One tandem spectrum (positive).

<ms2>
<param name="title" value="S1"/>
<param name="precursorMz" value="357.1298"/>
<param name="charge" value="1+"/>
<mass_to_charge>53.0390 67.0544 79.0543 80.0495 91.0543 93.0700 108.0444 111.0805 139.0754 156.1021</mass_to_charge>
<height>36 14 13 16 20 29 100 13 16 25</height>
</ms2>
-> Small ions: 156.1021 C8H14NO2+, 139.0754 C8H11O2+, 111.0805 C7H11O+, 108.0444 C6H6NO+, 93.0700 C7H9+, 91.0543 C7H7+, 80.0495 C5H6N+, 79.0543 C6H7+, 67.0544 C5H7+, 53.0390 C4H5+. Formula: undetermined. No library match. It comes off at 6.8 min.

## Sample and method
Instrument: Q Exactive
This injection: method: MS/MS fragmentation, positive mode; run type: standard; material: metabolite standard mixture 3 (sugars, organic acids, phosphates, nucleotides)
Data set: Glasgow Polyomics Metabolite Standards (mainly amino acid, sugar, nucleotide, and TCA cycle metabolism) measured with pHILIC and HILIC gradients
